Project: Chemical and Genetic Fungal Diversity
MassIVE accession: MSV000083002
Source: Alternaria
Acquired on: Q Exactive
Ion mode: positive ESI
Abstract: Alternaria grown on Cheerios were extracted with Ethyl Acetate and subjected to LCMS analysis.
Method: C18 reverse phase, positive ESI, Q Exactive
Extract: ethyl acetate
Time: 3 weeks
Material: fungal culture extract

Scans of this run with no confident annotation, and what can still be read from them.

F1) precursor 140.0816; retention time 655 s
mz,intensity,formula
56.050,6,C3H6N+ (loss of C3H4N2O)
58.029,19,C2H4NO+ (loss of C4H6N2)
58.065,5,C3H8N+ (loss of C3H2N2O)
70.065,4,C4H8N+ (loss of C2H2N2O)
81.045,5,C4H5N2+ (loss of C2H5NO)
82.065,5,C5H8N+ (loss of CH2N2O)
95.060,7,C5H7N2+ (loss of CH3NO)
97.076,11,C5H9N2+ (loss of HNCO)
98.071,100,C4H8N3+ (loss of C2H2O)
98.096,9,
99.055,26,C4H7N2O+ (loss of C2H3N)
99.091,6,
111.091,5,
112.087,6,C5H10N3+ (loss of CO)
116.972,30,
122.071,62,C6H8N3+ (loss of H2O)
123.091,9,
140.082,96,precursor
What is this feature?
Likely formula C6H9N3O ([M+H]+, ion C6H10N3O+). Estimated probability 0.85.

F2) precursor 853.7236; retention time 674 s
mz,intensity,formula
67.054,46,C5H7+
69.070,26,C5H9+
71.086,37,C5H11+
81.070,76,C6H9+
83.085,29,C6H11+
85.101,22,C6H13+
93.070,22,C7H9+
95.085,74,C7H11+
107.085,21,C8H11+
109.101,47,C8H13+
119.085,21,C9H11+
121.101,24,
123.116,27,C9H15+
135.117,20,C10H15+
261.221,21,C18H29O+
313.274,20,C19H37O3+
597.487,56,
853.728,100,precursor
Best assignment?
Ion formula probably C53H98NaO6+. This scan alone may not settle the call. Estimated probability 0.86.

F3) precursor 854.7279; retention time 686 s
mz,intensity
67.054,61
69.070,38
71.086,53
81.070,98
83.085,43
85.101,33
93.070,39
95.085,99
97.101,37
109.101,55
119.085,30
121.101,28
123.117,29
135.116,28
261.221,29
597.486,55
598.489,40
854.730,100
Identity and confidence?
Ion formula probably C53H98NaO6+.

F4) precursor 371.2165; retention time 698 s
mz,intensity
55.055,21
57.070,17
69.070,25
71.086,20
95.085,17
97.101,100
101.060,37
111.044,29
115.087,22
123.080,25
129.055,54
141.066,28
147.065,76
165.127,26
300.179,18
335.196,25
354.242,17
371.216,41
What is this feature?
Mass differences fit 2 H2O to 335.196. Low-mass fragments fit 165.127 C11H17O+, 147.065 C6H11O4+, 141.066 C6H9N2O2+, 129.055 C6H9O3+, 123.080 C8H11O+, 115.087 C5H11N2O+, 111.044 C6H7O2+, 101.060 C5H9O2+, 97.101 C7H13+, 95.085 C7H11+, 71.086 C5H11+, 69.070 C5H9+, 57.070 C4H9+, 55.055 C4H7+. Tentative formulas, best first: C18H31N2O6+, score 0.44.

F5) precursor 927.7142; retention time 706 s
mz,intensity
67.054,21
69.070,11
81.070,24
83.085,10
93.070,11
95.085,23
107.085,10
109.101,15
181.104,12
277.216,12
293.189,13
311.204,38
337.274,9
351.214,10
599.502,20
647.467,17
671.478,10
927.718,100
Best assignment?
Low-mass fragments fit 109.101 C8H13+, 107.085 C8H11+, 95.085 C7H11+, 93.070 C7H9+, 83.085 C6H11+, 81.070 C6H9+, 69.070 C5H9+, 67.054 C5H7+.

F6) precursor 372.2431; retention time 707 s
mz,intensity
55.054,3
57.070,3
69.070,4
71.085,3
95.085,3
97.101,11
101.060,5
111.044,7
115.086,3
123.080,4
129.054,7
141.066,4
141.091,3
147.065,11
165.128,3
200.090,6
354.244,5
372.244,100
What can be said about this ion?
Low-mass fragments fit 165.128 C11H17O+, 147.065 C6H11O4+, 141.091 C8H13O2+, 141.066 C6H9N2O2+, 129.054 C6H9O3+, 123.080 C8H11O+, 115.086 C5H11N2O+, 111.044 C6H7O2+, 101.060 C5H9O2+, 97.101 C7H13+, 95.085 C7H11+, 71.085 C5H11+, 69.070 C5H9+, 57.070 C4H9+, 55.054 C4H7+.

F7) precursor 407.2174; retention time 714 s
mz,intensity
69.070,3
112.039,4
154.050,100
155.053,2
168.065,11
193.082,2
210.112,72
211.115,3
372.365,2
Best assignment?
Ion formula probably C24H32NaO4+. This ion alone may not settle the call. Some main peaks are unassigned, so the spectrum may be mixed.

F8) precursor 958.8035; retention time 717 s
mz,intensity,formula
67.054,72,C5H7+
69.070,40,C5H9+
74.096,51,C4H12N+
81.070,90,C6H9+
83.085,48,C6H11+
89.060,38,
93.070,41,C7H9+
95.085,84,C7H11+
97.101,30,C7H13+
109.101,60,C8H13+
121.101,55,
135.117,37,C10H15+
309.276,100,C18H38NaO2+
311.294,34,C20H39O2+
601.520,63,C39H69O4+
613.480,37,C37H66NaO5+
615.497,42,C37H68NaO5+
631.489,31,C37H68NaO6+
Identity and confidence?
Ion formula probably C57H109NNaO8+. This ion alone may not settle the call. Estimated probability 0.70.
